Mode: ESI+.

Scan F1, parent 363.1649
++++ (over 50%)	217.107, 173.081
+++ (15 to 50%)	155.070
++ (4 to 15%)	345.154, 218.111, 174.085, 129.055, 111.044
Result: [M+H]+ of C16H26O9; best candidate, uncertain: O=C(O)CCCCC(=O)OCCOCCOC(=O)CCCCC(=O)O. Class: Carboxylic acids and derivatives. Estimated probability 0.57. RT = 832 s.
Ranked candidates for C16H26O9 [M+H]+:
O=C(O)CCCCC(=O)OCCOCCOC(=O)CCCCC(=O)O: 0.57
none of these: 0.43
Peaks:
345.154: C16H25O8+
217.107: C10H17O5+
173.081: C8H13O4+
155.070: C8H11O3+
129.055: C6H9O3+
111.044: C6H7O2+

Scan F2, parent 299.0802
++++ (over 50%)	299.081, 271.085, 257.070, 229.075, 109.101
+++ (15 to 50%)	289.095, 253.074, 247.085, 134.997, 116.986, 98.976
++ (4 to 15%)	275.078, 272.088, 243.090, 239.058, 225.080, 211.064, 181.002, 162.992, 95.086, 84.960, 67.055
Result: Precursor loses CO to 271.085, C2H2O to 257.070, C2H2O3 to 225.080. By mass alone: 109.101 C8H13+, 95.086 C7H11+, 67.055 C5H7+. RT = 853 s

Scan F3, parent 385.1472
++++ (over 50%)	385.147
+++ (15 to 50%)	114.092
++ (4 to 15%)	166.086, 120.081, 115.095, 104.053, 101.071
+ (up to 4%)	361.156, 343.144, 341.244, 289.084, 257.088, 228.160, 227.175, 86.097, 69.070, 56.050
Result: By mass alone: 120.081 C8H10N+, 114.092 C6H12NO+, 101.071 C4H9N2O+, 86.097 C5H12N+. RT = 832 s

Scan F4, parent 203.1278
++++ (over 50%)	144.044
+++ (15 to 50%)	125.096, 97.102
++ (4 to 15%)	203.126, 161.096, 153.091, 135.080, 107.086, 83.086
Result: Ion formula probably C10H19O4+. Some main peaks are unassigned, so the spectrum may be mixed. RT = 855 s

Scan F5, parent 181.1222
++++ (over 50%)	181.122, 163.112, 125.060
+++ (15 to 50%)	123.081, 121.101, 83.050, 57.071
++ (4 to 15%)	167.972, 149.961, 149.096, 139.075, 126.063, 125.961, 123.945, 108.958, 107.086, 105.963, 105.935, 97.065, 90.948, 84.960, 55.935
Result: C11H17O2+; most likely C11H16O2 as [M+H]+. No structure assigned. Estimated probability 0.82. RT = 857 s.
Peaks:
181.122: C11H17O2+ precursor
163.112: C11H15O+
149.096: C10H13O+
139.075: C8H11O2+
125.060: C7H9O2+
123.081: C8H11O+
121.101: C9H13+
107.086: C8H11+
97.065: C6H9O+
83.050: C5H7O+
57.071: C4H9+

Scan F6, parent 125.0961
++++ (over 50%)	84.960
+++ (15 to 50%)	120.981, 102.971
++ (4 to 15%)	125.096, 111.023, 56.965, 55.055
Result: C8H13O+; most likely C8H12O as [M+H]+. No structure assigned. Some main peaks are unassigned, so the spectrum may be mixed. RT = 856 s

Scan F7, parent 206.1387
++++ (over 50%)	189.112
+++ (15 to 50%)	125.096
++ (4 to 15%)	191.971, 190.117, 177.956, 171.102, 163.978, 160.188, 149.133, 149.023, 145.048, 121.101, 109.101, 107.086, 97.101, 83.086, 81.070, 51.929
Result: [M+NH4]+ of C9H16O4; best candidate, uncertain: Azelaic acid, O=C(O)CCCCCCCC(=O)O. Estimated probability 0.69. RT = 855 s.
Ranked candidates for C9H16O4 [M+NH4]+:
Azelaic acid, O=C(O)CCCCCCCC(=O)O: 0.69
Nonate, CCCCCC(CC(=O)O)C(=O)O: 0.03
none of these: 0.28
Peaks:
189.112: C9H17O4+
171.102: C9H15O3+
125.096: C8H13O+
109.101: C8H13+
107.086: C8H11+
97.101: C7H13+
83.086: C6H11+
81.070: C6H9+

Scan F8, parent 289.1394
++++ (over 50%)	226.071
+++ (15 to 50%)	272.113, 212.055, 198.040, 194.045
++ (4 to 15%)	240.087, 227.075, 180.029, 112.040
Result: Ion formula probably C12H21N2O6+. Estimated probability 0.78. RT = 868 s.
Peaks:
272.113: C12H18NO6+
240.087: C11H14NO5+
226.071: C10H12NO5+
212.055: C9H10NO5+
194.045: C9H8NO4+
112.040: C5H6NO2+

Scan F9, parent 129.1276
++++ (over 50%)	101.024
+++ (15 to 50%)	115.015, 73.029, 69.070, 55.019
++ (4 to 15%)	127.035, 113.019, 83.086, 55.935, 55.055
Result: Ion formula probably C8H17O+. Some main peaks are unassigned, so the spectrum may be mixed. RT = 834 s

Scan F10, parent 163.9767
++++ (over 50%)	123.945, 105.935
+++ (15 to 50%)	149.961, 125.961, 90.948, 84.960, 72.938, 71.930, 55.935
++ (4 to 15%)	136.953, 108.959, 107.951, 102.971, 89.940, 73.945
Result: Reads as inorganic or metal-containing ion. Estimated probability 0.80. RT = 880 s

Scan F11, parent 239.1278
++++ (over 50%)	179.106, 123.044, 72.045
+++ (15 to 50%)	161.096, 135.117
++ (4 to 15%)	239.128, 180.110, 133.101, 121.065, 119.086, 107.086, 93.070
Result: C13H19O4+; most likely C13H18O4 as [M+H]+. No structure assigned. A better scan would help confirm this. Estimated probability 0.91. RT = 874 s.
Ranked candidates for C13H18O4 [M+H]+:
CC(=O)OC1CC(C)(C)C2=CC(=O)OC2(C)C1 (in silico): 0.15
CC(=O)OC1CCC2(C)OC(=O)C=C2C1(C)C: 0.08
none of these: 0.77
Peaks:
239.128: C13H19O4+ precursor
179.106: C11H15O2+
161.096: C11H13O+
135.117: C10H15+
133.101: C10H13+
123.044: C7H7O2+
121.065: C8H9O+
119.086: C9H11+
107.086: C8H11+
93.070: C7H9+

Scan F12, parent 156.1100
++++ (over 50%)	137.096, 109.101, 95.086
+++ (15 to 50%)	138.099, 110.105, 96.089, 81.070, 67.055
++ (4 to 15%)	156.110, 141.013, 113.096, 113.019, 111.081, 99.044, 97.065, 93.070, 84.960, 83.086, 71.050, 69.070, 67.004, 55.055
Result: C9H15O2+; most likely C9H14O2 as [M+H]+. No structure assigned. The selected precursor is its M+1 isotope peak. Estimated probability 0.92. RT = 853 s

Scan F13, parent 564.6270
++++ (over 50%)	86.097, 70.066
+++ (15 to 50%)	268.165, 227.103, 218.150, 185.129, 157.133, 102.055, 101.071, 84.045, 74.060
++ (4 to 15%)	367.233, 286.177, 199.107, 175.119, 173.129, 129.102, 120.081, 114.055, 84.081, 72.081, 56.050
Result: By mass alone: 173.129 C8H17N2O2+, 120.081 C8H10N+, 114.055 C5H8NO2+, 102.055 C4H8NO2+, 101.071 C4H9N2O+, 86.097 C5H12N+, 84.081 C5H10N+, 84.045 C4H6NO+, 74.060 C3H8NO+, 72.081 C4H10N+, 70.066 C4H8N+, 56.050 C3H6N+. RT = 882 s

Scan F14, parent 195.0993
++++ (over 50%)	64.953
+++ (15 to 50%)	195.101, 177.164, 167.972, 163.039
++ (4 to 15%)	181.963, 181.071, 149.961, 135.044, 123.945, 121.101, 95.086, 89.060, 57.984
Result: Composition C9H16NaO3+; not identified further. This ion alone may not settle the call. Some main peaks are unassigned, so the spectrum may be mixed. RT = 814 s

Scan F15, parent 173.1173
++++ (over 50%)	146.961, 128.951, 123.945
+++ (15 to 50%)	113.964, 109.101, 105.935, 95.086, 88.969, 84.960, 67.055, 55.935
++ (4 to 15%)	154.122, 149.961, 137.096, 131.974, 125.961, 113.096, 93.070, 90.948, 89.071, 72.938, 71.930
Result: C9H17O3+; most likely C9H16O3 as [M+H]+. No structure assigned. Some main peaks are unassigned, so the spectrum may be mixed. RT = 858 s

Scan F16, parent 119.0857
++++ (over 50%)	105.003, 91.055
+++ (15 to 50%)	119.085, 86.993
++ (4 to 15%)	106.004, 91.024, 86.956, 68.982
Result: Ion formula probably C9H11+. This ion alone may not settle the call. RT = 848 s

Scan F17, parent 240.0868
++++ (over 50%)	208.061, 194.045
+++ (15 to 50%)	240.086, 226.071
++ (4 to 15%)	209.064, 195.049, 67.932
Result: C11H14NO5+; most likely C11H13NO5 as [M+H]+. No structure assigned. Estimated probability 0.85. RT = 866 s.
Peaks:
240.086: C11H14NO5+ precursor
226.071: C10H12NO5+
208.061: C10H10NO4+
194.045: C9H8NO4+

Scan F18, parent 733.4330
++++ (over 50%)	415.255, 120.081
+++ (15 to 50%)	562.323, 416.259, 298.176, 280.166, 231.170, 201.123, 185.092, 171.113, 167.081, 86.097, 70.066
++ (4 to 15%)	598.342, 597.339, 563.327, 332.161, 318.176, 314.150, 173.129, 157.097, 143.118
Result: C36H58N7O9+; most likely C36H57N7O9 as [M+H]+. No structure assigned. The selected precursor is its M+1 isotope peak. Estimated probability 0.83. RT = 870 s

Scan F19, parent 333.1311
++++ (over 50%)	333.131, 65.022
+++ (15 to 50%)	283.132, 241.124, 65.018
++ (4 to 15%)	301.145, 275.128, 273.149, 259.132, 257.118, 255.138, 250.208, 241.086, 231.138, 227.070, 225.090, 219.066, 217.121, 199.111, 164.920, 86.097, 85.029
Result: By mass alone: 86.097 C5H12N+, 85.029 C4H5O2+. RT = 839 s

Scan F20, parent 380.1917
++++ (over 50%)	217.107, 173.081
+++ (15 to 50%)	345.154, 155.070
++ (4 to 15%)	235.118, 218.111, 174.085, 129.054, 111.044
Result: Likely O=C(O)CCCCC(=O)OCCOCCOC(=O)CCCCC(=O)O (C16H26O9, [M+NH4]+). Class: Carboxylic acids and derivatives. Estimated probability 0.78. RT = 832 s.
Ranked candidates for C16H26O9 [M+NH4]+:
O=C(O)CCCCC(=O)OCCOCCOC(=O)CCCCC(=O)O: 0.78
none of these: 0.22
Peaks:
345.154: C16H25O8+
235.118: C10H19O6+ (piece *OCCOCCOC(=O)CCCCC(=O)O)
217.107: C10H17O5+ (piece *CCOCCOC(=O)CCCCC(=O)O)
173.081: C8H13O4+ (piece *CCOC(=O)CCCCC(=O)O)
155.070: C8H11O3+
129.054: C6H9O3+ (piece *C(=O)CCCCC(=O)O)
111.044: C6H7O2+

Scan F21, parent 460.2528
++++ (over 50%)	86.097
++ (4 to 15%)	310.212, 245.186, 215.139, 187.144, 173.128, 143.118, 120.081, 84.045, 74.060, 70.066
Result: By mass alone: 173.128 C8H17N2O2+, 143.118 C7H15N2O+, 120.081 C8H10N+, 86.097 C5H12N+, 74.060 C3H8NO+, 70.066 C4H8N+. RT = 817 s

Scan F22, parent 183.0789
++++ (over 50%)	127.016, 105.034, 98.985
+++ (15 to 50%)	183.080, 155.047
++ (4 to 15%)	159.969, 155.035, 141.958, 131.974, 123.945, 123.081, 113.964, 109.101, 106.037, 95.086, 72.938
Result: [M+H]+ of C6H15O4P; best candidate, uncertain: Triethyl phosphate, CCOP(=O)(OCC)OCC. A better scan would help confirm this. Estimated probability 0.55. RT = 864 s.
Ranked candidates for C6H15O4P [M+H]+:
Triethyl phosphate, CCOP(=O)(OCC)OCC: 0.55
none of these: 0.45
Peaks:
183.080: C6H16O4P+ precursor
155.047: C4H12O4P+
127.016: C2H8O4P+
98.985: H4O4P+

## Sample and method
Species: Pavona decussata
MS platform: ThermoTM Q-ExactiveTM mass spectrometer
Preparation in this study: Coral metabolite extracts analysed by UPLC coupled to quadrupole-Orbitrap mass spectrometry (Q Exactive).
Material: coral
Project: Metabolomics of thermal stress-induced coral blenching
